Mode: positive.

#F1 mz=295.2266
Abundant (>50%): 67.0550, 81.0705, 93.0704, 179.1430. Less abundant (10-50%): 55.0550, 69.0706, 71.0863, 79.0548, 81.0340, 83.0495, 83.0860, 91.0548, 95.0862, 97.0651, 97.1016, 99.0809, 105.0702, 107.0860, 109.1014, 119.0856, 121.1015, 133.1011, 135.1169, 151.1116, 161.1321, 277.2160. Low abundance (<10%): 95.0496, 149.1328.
A weak lead: FA 18:3;O, C18H30O3, [M+H]+. Collision energy 27.5.
Peak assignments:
  55.0550 C4H7+
  67.0550 C5H7+
  69.0706 C5H9+
  71.0863 C5H11+
  79.0548 C6H7+
  81.0340 C5H5O+
  81.0705 C6H9+
  83.0495 C5H7O+
  83.0860 C6H11+
  91.0548 C7H7+
  93.0704 C7H9+
  95.0496 C6H7O+
  95.0862 C7H11+
  97.0651 C6H9O+ (loss of C12H22O2)
  97.1016 C7H13+ (loss of C11H18O3)
  99.0809 C6H11O+ (loss of C12H20O2)
  105.0702 C8H9+ (loss of C10H22O3)
  107.0860 C8H11+ (loss of C10H20O3)
  109.1014 C8H13+ (loss of C10H18O3)
  119.0856 C9H11+ (loss of C9H20O3)
  121.1015 C9H13+ (loss of C9H18O3)
  133.1011 C10H13+ (loss of C8H18O3)
  135.1169 C10H15+ (loss of C8H16O3)
  149.1328 C11H17+ (loss of C7H14O3)
  151.1116 C10H15O+ (loss of C8H16O2)
  161.1321 C12H17+ (loss of C6H14O3)
  179.1430 C12H19O+ (loss of C6H12O2)
  277.2160 C18H29O2+ (loss of H2O)

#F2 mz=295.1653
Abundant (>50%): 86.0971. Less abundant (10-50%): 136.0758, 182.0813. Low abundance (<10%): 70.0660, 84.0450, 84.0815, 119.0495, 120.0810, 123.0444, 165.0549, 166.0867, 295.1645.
Tentatively H-Leu-Tyr-OH, CC(C)CC(N)C(=O)NC(Cc1ccc(O)cc1)C(=O)O or a related isomer (C15H22N2O4, [M+H]+). Likely class: Carboxylic acids and derivatives. Collision energy 27.5.
Chance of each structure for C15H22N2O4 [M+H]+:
  H-Leu-Tyr-OH, CC(C)CC(N)C(=O)NC(Cc1ccc(O)cc1)C(=O)O: 55%
  Ile-Tyr, CCC(C)C(N)C(=O)NC(Cc1ccc(O)cc1)C(=O)O: 11%
  none of these: 34%
Peak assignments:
  84.0450 C4H6NO+
  86.0971 C5H12N+
  120.0810 C8H10N+ (loss of C7H13NO4)
  136.0758 C8H10NO+ (loss of C7H13NO3)
  165.0549 C9H9O3+ (loss of C6H14N2O)
  182.0813 C9H12NO3+ (loss of C6H11NO)
  295.1645 C15H23N2O4+ (precursor)

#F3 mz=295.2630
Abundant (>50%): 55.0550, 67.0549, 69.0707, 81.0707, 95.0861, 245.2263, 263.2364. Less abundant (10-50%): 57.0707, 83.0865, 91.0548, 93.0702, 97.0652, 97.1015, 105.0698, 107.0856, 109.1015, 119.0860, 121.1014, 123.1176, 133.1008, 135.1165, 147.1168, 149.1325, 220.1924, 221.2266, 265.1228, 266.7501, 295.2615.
A weak lead: FA 18:1;O methyl ester, C19H36O3, [M+H-H2O]+. Collision energy 27.5.
Peak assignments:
  55.0550 C4H7+
  57.0707 C4H9+
  67.0549 C5H7+
  69.0707 C5H9+
  81.0707 C6H9+
  83.0865 C6H11+
  91.0548 C7H7+
  93.0702 C7H9+
  95.0861 C7H11+
  97.0652 C6H9O+ (loss of C13H26O)
  97.1015 C7H13+ (loss of C12H22O2)
  105.0698 C8H9+ (loss of C11H26O2)
  107.0856 C8H11+ (loss of C11H24O2)
  109.1015 C8H13+ (loss of C11H22O2)
  119.0860 C9H11+ (loss of C10H24O2)
  121.1014 C9H13+ (loss of C10H22O2)
  123.1176 C9H15+ (loss of C10H20O2)
  133.1008 C10H13+ (loss of C9H22O2)
  135.1165 C10H15+ (loss of C9H20O2)
  147.1168 C11H15+ (loss of C8H20O2)
  149.1325 C11H17+ (loss of C8H18O2)
  221.2266 C16H29+ (loss of C3H6O2)
  245.2263 C18H29+ (loss of CH6O2)
  263.2364 C18H31O+ (loss of CH4O)
  295.2615 C19H35O2+ (precursor)

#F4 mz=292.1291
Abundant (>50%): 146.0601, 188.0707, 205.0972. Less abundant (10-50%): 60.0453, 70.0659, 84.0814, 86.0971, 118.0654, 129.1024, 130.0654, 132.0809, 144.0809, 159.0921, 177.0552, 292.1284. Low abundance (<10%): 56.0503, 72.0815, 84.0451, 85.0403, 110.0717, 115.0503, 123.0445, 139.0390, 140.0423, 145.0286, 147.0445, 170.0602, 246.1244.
[M+H]+ of C14H17N3O4; probably NC(CO)C(=O)NC(Cc1c[nH]c2ccccc12)C(=O)O or a near isomer. Likely class: Carboxylic acids and derivatives. Collision energy 27.5.
Chance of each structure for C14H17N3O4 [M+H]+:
  NC(CO)C(=O)NC(Cc1c[nH]c2ccccc12)C(=O)O: 71%
  none of these: 29%
Peak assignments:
  56.0503 C3H6N+
  60.0453 C2H6NO+
  70.0659 C4H8N+
  72.0815 C4H10N+
  84.0451 C4H6NO+
  84.0814 C5H10N+
  85.0403 C3H5N2O+
  86.0971 C5H12N+
  110.0717 C5H8N3+ (loss of C9H10O4)
  115.0503 C4H7N2O2+ (loss of C10H11NO2)
  118.0654 C8H8N+ (loss of C6H10N2O4)
  123.0445 C7H7O2+ (loss of C7H11N3O2)
  129.1024 C6H13N2O+ (loss of C8H5NO3)
  130.0654 C9H8N+ (loss of C5H10N2O4)
  132.0809 C9H10N+ (loss of C5H8N2O4)
  139.0390 C7H7O3+ (loss of C7H11N3O)
  144.0809 C10H10N+ (loss of C4H8N2O4)
  145.0286 C9H5O2+ (loss of C5H13N3O2)
  146.0601 C9H8NO+ (loss of C5H10N2O3)
  147.0445 C9H7O2+ (loss of C5H11N3O2)
  159.0921 C10H11N2+ (loss of C4H7NO4)
  170.0602 C11H8NO+ (loss of C3H10N2O3)
  177.0552 C10H9O3+ (loss of C4H9N3O)
  188.0707 C11H10NO2+ (loss of C3H8N2O2)
  205.0972 C11H13N2O2+ (loss of C3H5NO2)
  246.1244 C13H16N3O2+ (loss of CH2O2)
  292.1284 C14H18N3O4+ (precursor)

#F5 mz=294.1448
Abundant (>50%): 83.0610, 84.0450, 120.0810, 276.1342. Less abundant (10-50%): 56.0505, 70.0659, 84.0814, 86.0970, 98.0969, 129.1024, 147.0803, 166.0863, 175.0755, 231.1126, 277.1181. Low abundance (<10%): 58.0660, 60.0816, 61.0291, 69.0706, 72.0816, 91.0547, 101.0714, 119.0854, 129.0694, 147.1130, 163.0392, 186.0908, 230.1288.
Tentatively Gln-Phe, NC(=O)CCC(N)C(=O)NC(Cc1ccccc1)C(=O)O or a related isomer (C14H19N3O4, [M+H]+). Collision energy 27.5.
Chance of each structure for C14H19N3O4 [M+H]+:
  Gln-Phe, NC(=O)CCC(N)C(=O)NC(Cc1ccccc1)C(=O)O: 67%
  none of these: 33%
Peak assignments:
  56.0505 C3H6N+
  58.0660 C3H8N+
  60.0816 C3H10N+
  61.0291 C2H5O2+
  69.0706 C5H9+
  70.0659 C4H8N+
  72.0816 C4H10N+
  83.0610 C4H7N2+
  84.0450 C4H6NO+
  84.0814 C5H10N+
  86.0970 C5H12N+
  91.0547 C7H7+
  98.0969 C6H12N+ (loss of C8H8N2O4)
  101.0714 C4H9N2O+ (loss of C10H11NO3)
  119.0854 C9H11+ (loss of C5H9N3O4)
  120.0810 C8H10N+ (loss of C6H10N2O4)
  129.0694 C10H9+ (loss of C4H11N3O4)
  129.1024 C6H13N2O+ (loss of C8H7NO3)
  147.0803 C10H11O+ (loss of C4H9N3O3)
  147.1130 C6H15N2O2+ (loss of C8H5NO2)
  163.0392 C9H7O3+ (loss of C5H13N3O)
  166.0863 C9H12NO2+ (loss of C5H8N2O2)
  175.0755 C11H11O2+ (loss of C3H9N3O2)
  186.0908 C12H12NO+ (loss of C2H8N2O3)
  230.1288 C13H16N3O+ (loss of CH2O2 + H2O)
  231.1126 C13H15N2O2+ (loss of CH5NO2)
  276.1342 C14H18N3O3+ (loss of H2O)
  277.1181 C14H17N2O4+ (loss of NH3)

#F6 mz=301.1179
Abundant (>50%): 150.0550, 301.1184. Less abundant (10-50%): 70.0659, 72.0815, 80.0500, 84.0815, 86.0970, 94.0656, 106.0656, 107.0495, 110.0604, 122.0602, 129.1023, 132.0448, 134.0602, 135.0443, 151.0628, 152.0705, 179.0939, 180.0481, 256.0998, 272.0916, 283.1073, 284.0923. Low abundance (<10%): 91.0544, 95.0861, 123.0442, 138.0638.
Ion formula probably C16H17N2O4+. Collision energy 27.5.
Peak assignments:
  70.0659 C4H8N+
  72.0815 C4H10N+
  80.0500 C5H6N+
  84.0815 C5H10N+
  91.0544 C7H7+
  94.0656 C6H8N+
  95.0861 C7H11+
  106.0656 C7H8N+ (loss of C9H9NO4)
  107.0495 C7H7O+ (loss of C9H10N2O3)
  110.0604 C6H8NO+ (loss of C10H9NO3)
  122.0602 C7H8NO+ (loss of C9H9NO3)
  123.0442 C7H7O2+ (loss of C9H10N2O2)
  132.0448 C8H6NO+ (loss of C8H11NO3)
  134.0602 C8H8NO+ (loss of C8H9NO3)
  135.0443 C8H7O2+ (loss of C8H10N2O2)
  150.0550 C8H8NO2+ (loss of C8H9NO2)
  151.0628 C8H9NO2+•
  152.0705 C8H10NO2+ (loss of C8H7NO2)
  179.0939 C10H13NO2+•
  272.0916 C15H14NO4+ (loss of CH3N)
  283.1073 C16H15N2O3+ (loss of H2O)
  284.0923 C16H14NO4+ (loss of NH3)
  301.1184 C16H17N2O4+ (precursor)

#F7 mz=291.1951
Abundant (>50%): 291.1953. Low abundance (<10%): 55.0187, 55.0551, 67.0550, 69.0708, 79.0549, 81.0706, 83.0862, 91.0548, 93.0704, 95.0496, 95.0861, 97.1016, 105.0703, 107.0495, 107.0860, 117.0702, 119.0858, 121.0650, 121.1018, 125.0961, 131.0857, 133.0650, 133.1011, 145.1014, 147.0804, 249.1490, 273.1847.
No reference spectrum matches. No formula scored well. Neutral losses: H2O to 273.1847, C3H6 to 249.1490. Fragments with one fitting formula: 145.1014 C11H13+, 133.1011 C10H13+, 131.0857 C10H11+, 125.0961 C8H13O+, 121.1018 C9H13+, 121.0650 C8H9O+, 119.0858 C9H11+, 117.0702 C9H9+, 107.0860 C8H11+, 107.0495 C7H7O+, 105.0703 C8H9+, 97.1016 C7H13+, 95.0861 C7H11+, 95.0496 C6H7O+, 93.0704 C7H9+, 91.0548 C7H7+. Possible markers: 91.0548 (benzyl or tropylium). Collision energy 27.5.

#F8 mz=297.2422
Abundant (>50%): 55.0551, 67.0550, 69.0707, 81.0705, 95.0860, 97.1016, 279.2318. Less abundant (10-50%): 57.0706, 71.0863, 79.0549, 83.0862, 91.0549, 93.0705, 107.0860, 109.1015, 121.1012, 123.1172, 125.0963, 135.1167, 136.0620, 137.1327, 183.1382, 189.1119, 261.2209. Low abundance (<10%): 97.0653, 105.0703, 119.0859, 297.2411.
A weak lead: FA 18:1;O2, C18H34O4, [M+H-H2O]+. Collision energy 27.5.
Peak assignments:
  55.0551 C4H7+
  57.0706 C4H9+
  67.0550 C5H7+
  69.0707 C5H9+
  71.0863 C5H11+
  79.0549 C6H7+
  81.0705 C6H9+
  83.0862 C6H11+
  91.0549 C7H7+
  93.0705 C7H9+
  95.0860 C7H11+
  97.0653 C6H9O+
  97.1016 C7H13+
  105.0703 C8H9+ (loss of C10H24O3)
  107.0860 C8H11+ (loss of C10H22O3)
  109.1015 C8H13+ (loss of C10H20O3)
  119.0859 C9H11+ (loss of C9H22O3)
  121.1012 C9H13+ (loss of C9H20O3)
  123.1172 C9H15+ (loss of C9H18O3)
  125.0963 C8H13O+ (loss of C10H20O2)
  135.1167 C10H15+ (loss of C8H18O3)
  137.1327 C10H17+ (loss of C8H16O3)
  183.1382 C11H19O2+ (loss of C7H14O)
  261.2209 C18H29O+ (loss of 2 H2O)
  279.2318 C18H31O2+ (loss of H2O)
  297.2411 C18H33O3+ (precursor)

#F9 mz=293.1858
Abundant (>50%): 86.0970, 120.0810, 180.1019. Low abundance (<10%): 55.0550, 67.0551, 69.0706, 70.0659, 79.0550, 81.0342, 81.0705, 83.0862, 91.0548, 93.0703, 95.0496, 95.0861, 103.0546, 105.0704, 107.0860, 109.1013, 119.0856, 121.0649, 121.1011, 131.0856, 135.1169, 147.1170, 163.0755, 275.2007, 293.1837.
Tentatively COC(=O)C(Cc1ccccc1)NC(=O)C(N)CC(C)C or a related isomer (C16H24N2O3, [M+H]+). Likely class: Carboxylic acids and derivatives. Collision energy 27.5.
Chance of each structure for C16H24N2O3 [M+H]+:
  COC(=O)C(Cc1ccccc1)NC(=O)C(N)CC(C)C: 68%
  none of these: 32%
Peak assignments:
  67.0551 C5H7+
  69.0706 C5H9+
  79.0550 C6H7+
  81.0705 C6H9+
  86.0970 C5H12N+
  91.0548 C7H7+
  93.0703 C7H9+
  95.0861 C7H11+ (loss of C9H14N2O3)
  105.0704 C8H9+ (loss of C8H16N2O3)
  120.0810 C8H10N+ (loss of C8H15NO3)
  121.0649 C8H9O+ (loss of C8H16N2O2)
  180.1019 C10H14NO2+ (loss of C6H11NO)
  293.1837 C16H25N2O3+ (precursor)

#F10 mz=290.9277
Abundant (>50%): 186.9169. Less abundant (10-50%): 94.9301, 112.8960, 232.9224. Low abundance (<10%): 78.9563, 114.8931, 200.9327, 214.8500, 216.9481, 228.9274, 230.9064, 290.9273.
Reads as inorganic or metal-containing ion. Collision energy 27.5.

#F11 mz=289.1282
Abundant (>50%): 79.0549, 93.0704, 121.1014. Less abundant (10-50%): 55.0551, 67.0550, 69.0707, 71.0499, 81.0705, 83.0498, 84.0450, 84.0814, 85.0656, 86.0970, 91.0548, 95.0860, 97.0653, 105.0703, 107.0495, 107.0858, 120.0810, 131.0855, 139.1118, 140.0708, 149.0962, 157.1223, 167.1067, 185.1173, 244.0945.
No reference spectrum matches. No formula scored well. Fragments with one fitting formula: 157.1223 C9H17O2+, 149.0962 C10H13O+, 140.0708 C7H10NO2+, 139.1118 C9H15O+, 121.1014 C9H13+, 120.0810 C8H10N+, 107.0858 C8H11+, 107.0495 C7H7O+, 105.0703 C8H9+, 97.0653 C6H9O+, 95.0860 C7H11+, 93.0704 C7H9+, 91.0548 C7H7+, 86.0970 C5H12N+, 84.0814 C5H10N+. Possible markers: 91.0548 (benzyl or tropylium), 86.0970 (leucine or isoleucine immonium). Collision energy 27.5.

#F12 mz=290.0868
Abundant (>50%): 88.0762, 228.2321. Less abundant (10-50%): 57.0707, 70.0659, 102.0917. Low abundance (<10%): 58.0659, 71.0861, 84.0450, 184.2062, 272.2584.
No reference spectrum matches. No formula scored well. Fragments with one fitting formula: 102.0917 C5H12NO+, 88.0762 C4H10NO+. Collision energy 27.5.

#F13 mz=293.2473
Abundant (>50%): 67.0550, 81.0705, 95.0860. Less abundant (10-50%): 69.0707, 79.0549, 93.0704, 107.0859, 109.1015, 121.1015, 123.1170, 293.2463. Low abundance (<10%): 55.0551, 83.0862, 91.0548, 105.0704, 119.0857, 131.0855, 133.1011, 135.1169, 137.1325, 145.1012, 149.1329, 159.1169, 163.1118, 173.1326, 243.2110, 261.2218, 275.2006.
A weak lead: FA 18:3 methyl ester, C19H32O2, [M+H]+. Collision energy 27.5.
Peak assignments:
  55.0551 C4H7+
  67.0550 C5H7+
  69.0707 C5H9+
  79.0549 C6H7+
  81.0705 C6H9+
  83.0862 C6H11+
  91.0548 C7H7+
  93.0704 C7H9+
  95.0860 C7H11+ (loss of C12H22O2)
  105.0704 C8H9+ (loss of C11H24O2)
  107.0859 C8H11+ (loss of C11H22O2)
  109.1015 C8H13+ (loss of C11H20O2)
  119.0857 C9H11+ (loss of C10H22O2)
  121.1015 C9H13+ (loss of C10H20O2)
  123.1170 C9H15+ (loss of C10H18O2)
  131.0855 C10H11+ (loss of C9H22O2)
  133.1011 C10H13+ (loss of C9H20O2)
  135.1169 C10H15+ (loss of C9H18O2)
  137.1325 C10H17+ (loss of C9H16O2)
  145.1012 C11H13+ (loss of C8H20O2)
  149.1329 C11H17+ (loss of C8H16O2)
  159.1169 C12H15+ (loss of C7H18O2)
  163.1118 C11H15O+ (loss of C8H18O)
  243.2110 C18H27+ (loss of CH6O2)
  261.2218 C18H29O+ (loss of CH4O)
  293.2463 C19H33O2+ (precursor)

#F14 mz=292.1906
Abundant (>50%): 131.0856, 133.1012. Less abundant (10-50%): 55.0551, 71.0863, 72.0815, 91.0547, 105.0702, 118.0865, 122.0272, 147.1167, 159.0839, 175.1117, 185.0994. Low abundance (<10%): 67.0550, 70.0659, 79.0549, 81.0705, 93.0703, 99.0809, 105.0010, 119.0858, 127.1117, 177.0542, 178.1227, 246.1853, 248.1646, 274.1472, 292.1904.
C17H26NO3+; most likely C17H25NO3 as [M+H]+. No structure assigned. Collision energy 27.5.
Peak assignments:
  55.0551 C4H7+
  67.0550 C5H7+
  70.0659 C4H8N+
  71.0863 C5H11+
  72.0815 C4H10N+
  79.0549 C6H7+
  81.0705 C6H9+
  91.0547 C7H7+
  99.0809 C6H11O+ (loss of C11H15NO2)
  105.0702 C8H9+ (loss of C9H17NO3)
  118.0865 C5H12NO2+ (loss of C12H14O)
  119.0858 C9H11+ (loss of C8H15NO3)
  131.0856 C10H11+ (loss of C7H15NO3)
  133.1012 C10H13+ (loss of C7H13NO3)
  147.1167 C11H15+ (loss of C6H11NO3)
  175.1117 C12H15O+ (loss of C5H11NO2)
  246.1853 C16H24NO+ (loss of CH2O2)
  248.1646 C15H22NO2+ (loss of C2H4O)
  292.1904 C17H26NO3+ (precursor)

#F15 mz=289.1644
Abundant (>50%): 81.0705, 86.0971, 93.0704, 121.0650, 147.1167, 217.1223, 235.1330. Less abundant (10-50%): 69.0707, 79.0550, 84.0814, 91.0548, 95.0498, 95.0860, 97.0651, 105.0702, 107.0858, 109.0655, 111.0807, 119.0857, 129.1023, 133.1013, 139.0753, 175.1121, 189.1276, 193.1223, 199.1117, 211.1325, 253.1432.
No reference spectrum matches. No formula scored well. Neutral losses: 2 H2O to 253.1432, 3 H2O to 235.1330. Fragments with one fitting formula: 129.1023 C6H13N2O+, 111.0807 C7H11O+, 107.0858 C8H11+, 105.0702 C8H9+, 97.0651 C6H9O+, 95.0860 C7H11+, 95.0498 C6H7O+, 93.0704 C7H9+, 91.0548 C7H7+. Possible markers: 91.0548 (benzyl or tropylium). Collision energy 27.5.

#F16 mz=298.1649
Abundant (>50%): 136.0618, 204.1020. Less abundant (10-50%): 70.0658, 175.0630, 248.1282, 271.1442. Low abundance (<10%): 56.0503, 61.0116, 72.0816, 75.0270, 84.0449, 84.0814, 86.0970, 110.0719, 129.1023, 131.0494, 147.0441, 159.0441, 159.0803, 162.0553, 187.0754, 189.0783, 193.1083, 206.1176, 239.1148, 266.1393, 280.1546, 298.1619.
C15H24NO5+; most likely C15H23NO5 as [M+H]+. No structure assigned. Collision energy 27.5.
Peak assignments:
  70.0658 C4H8N+
  72.0816 C4H10N+
  84.0814 C5H10N+
  86.0970 C5H12N+
  162.0553 C9H8NO2+ (loss of C6H16O3)
  204.1020 C12H14NO2+ (loss of C3H10O3)
  206.1176 C12H16NO2+ (loss of C3H8O3)
  248.1282 C14H18NO3+ (loss of CH6O2)
  266.1393 C14H20NO4+ (loss of CH4O)
  298.1619 C15H24NO5+ (precursor)

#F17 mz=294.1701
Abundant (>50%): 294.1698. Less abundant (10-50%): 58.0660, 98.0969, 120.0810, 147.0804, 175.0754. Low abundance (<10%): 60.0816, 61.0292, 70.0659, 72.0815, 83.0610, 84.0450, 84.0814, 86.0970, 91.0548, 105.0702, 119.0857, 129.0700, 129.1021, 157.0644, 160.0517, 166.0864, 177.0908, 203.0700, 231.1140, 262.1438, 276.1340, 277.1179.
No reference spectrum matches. Ranked ion formulas (unconfirmed): C16H24NO4+ (53% of fragment height). The first would be C16H23NO4 as [M+H]+. Assuming C16H24NO4+: assigned ions: 262.1438 C15H20NO3+, 177.0908 C11H13O2+, 175.0754 C11H11O2+, 166.0864 C9H12NO2+, 157.0644 C11H9O+, 147.0804 C10H11O+, 129.0700 C10H9+, 120.0810 C8H10N+, 119.0857 C9H11+, 105.0702 C8H9+, 98.0969 C6H12N+, 91.0548 C7H7+, 86.0970 C5H12N+, 84.0814 C5H10N+, 84.0450 C4H6NO+, 72.0815 C4H10N+, 70.0659 C4H8N+, 61.0292 C2H5O2+, 60.0816 C3H10N+, 58.0660 C3H8N+. Neutral losses: CH4O to 262.1438. Collision energy 27.5.

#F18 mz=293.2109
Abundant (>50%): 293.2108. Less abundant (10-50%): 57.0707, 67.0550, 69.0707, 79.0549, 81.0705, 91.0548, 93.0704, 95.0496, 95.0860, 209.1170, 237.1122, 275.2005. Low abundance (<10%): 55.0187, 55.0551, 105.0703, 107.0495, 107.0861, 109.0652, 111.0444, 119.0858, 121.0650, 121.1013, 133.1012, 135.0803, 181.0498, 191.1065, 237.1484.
The ion is C18H29O3+. Collision energy 27.5.
Chance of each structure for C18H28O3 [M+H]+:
  FA 18:4+1O, CCC=CCC1C(=O)C=CC1CCCCCCCC(=O)O: 7%
  8-[5-[(E)-hex-1-enyl]furan-2-yl]octanoic acid, CCCCC=Cc1ccc(CCCCCCCC(=O)O)o1: 6%
  none of these: 87%
Peak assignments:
  55.0187 C3H3O+
  55.0551 C4H7+
  57.0707 C4H9+
  67.0550 C5H7+
  69.0707 C5H9+
  79.0549 C6H7+
  81.0705 C6H9+
  91.0548 C7H7+
  93.0704 C7H9+
  95.0496 C6H7O+ (loss of C12H22O2)
  95.0860 C7H11+ (loss of C11H18O3)
  105.0703 C8H9+ (loss of C10H20O3)
  107.0495 C7H7O+ (loss of C11H22O2)
  107.0861 C8H11+ (loss of C10H18O3)
  109.0652 C7H9O+ (loss of C11H20O2)
  111.0444 C6H7O2+ (loss of C12H22O)
  119.0858 C9H11+ (loss of C9H18O3)
  121.0650 C8H9O+ (loss of C10H20O2)
  121.1013 C9H13+ (loss of C9H16O3)
  133.1012 C10H13+ (loss of C8H16O3)
  135.0803 C9H11O+ (loss of C9H18O2)
  191.1065 C12H15O2+ (loss of C6H14O)
  209.1170 C12H17O3+ (loss of C6H12)
  237.1484 C14H21O3+ (loss of C4H8)
  275.2005 C18H27O2+ (loss of H2O)
  293.2108 C18H29O3+ (precursor)

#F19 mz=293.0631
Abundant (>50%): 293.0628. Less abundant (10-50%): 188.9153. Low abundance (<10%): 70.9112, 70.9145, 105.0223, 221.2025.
Reads as inorganic or metal-containing ion. Collision energy 27.5.

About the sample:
Organism listed for the study: Portulaca oleracea
Instrument: Q Exactive
Title: Reference metabolome of Portulaca oleracea, several tissues, redundant spectra removed
